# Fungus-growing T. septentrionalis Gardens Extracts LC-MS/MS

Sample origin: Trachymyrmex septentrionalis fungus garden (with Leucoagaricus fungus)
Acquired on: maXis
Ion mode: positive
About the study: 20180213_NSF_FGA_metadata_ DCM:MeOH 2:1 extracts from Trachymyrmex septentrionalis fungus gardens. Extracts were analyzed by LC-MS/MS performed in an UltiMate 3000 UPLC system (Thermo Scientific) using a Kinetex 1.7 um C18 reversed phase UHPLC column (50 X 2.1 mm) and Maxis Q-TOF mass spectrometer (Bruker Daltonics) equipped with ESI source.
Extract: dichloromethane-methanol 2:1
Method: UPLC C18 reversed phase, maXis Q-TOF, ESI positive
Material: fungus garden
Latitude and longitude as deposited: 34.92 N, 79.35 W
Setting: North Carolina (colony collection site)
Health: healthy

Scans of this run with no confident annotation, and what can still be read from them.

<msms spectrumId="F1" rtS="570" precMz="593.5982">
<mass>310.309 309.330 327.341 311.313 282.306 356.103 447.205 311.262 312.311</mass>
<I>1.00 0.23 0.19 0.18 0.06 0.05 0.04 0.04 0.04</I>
<annotation>"C20H40NO+" "" "" "" "" "" "" "" ""</annotation>
</msms>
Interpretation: Tentative composition C38H77N2O2+. A better scan would help confirm this. Confidence 0.71.
Structure candidates for C38H76N2O2 [M+H]+, most likely first: CCCCCCCCCCCCCCCCCC(=O)NCCNC(=O)CCCCCCCCCCCCCCCCC: 24% | CC(C)CCCCCCCCCCCCCCC(=O)NCCNC(=O)CCCCCCCCCCCCCCC(C)C: 4% | not listed: 72%

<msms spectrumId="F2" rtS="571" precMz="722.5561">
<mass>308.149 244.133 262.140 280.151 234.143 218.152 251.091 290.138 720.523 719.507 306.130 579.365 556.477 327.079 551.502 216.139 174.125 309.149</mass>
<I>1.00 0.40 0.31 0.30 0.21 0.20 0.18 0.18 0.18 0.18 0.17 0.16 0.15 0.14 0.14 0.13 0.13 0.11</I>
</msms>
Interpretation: Ranked ion formulas (unconfirmed): C42H76NO8+ (score 0.52, explains 78%). The first would be C42H75NO8 as [M+H]+. Assuming C42H76NO8+: main product ions: 556.477 C36H62NO3+, 551.502 C35H67O4+, 308.149 C16H22NO5+, 290.138 C16H20NO4+, 251.091 C13H15O5+, 244.133 C15H18NO2+, 216.139 C14H18NO+.

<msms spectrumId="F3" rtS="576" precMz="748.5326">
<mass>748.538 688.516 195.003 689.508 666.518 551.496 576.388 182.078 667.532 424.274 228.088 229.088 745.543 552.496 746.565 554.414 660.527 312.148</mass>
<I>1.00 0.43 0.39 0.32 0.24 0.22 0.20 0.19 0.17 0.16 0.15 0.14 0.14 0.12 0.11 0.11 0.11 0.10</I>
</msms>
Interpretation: Mass differences fit C2H4O2 to 688.516.

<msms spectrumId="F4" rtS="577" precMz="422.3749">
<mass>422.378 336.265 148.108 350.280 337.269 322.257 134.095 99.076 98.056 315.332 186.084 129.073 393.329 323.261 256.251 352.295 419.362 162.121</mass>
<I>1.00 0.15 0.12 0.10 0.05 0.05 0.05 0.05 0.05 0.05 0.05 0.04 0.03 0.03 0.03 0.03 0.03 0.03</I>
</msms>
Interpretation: Tentative composition C30H48N+. A better scan would help confirm this.

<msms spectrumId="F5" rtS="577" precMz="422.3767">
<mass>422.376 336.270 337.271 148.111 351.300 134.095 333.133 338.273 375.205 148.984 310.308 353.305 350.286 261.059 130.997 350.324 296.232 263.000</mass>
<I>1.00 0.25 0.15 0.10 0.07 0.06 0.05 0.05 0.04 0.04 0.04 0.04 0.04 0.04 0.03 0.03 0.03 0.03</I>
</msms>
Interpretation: Tentative composition C30H48N+.

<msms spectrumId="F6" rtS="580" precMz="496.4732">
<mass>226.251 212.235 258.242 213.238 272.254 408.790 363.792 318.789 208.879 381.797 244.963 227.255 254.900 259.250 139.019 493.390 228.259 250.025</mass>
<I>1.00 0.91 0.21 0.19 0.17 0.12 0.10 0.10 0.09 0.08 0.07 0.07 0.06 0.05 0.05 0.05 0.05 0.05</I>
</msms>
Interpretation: Tentative composition C31H62NO3+. Some main peaks are unassigned, so the spectrum may be mixed.

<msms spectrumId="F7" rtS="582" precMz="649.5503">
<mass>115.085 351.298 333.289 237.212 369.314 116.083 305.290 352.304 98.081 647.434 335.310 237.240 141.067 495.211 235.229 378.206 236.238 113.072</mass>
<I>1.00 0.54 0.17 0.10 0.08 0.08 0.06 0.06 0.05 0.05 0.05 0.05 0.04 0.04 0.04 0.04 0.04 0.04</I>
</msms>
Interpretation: Ion C39H73N2O5+, likely [M+H]+ of C39H72N2O5; structure open.

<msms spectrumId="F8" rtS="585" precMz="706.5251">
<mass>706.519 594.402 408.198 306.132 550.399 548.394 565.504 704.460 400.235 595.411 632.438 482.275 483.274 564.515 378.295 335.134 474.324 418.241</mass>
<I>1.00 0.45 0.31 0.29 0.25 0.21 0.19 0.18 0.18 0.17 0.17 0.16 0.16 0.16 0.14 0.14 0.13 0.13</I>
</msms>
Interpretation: Mass differences fit C2H8NO4P to 565.504.
